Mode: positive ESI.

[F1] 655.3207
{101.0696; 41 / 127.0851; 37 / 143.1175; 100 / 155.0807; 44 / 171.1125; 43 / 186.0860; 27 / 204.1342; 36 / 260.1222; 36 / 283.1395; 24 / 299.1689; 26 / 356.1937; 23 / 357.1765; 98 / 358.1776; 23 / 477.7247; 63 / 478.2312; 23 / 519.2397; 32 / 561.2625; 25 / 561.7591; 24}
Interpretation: By mass alone: 101.0696 C4H9N2O+. Eluted at 148 s.

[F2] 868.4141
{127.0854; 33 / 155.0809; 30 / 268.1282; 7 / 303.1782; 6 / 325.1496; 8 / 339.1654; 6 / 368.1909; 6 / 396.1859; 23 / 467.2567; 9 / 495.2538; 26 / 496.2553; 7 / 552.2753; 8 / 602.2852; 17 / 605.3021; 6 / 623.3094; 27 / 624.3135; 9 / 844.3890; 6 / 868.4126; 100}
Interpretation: No confident match or formula. Eluted at 151 s.

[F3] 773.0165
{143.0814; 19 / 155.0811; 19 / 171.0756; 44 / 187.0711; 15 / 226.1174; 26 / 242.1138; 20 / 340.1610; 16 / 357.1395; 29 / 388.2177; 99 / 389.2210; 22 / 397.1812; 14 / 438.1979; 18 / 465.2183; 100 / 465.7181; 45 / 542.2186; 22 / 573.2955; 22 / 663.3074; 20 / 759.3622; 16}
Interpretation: Unknown. Eluted at 148 s.

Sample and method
Species: Acinonyx jubatus
MS platform: maXis
Study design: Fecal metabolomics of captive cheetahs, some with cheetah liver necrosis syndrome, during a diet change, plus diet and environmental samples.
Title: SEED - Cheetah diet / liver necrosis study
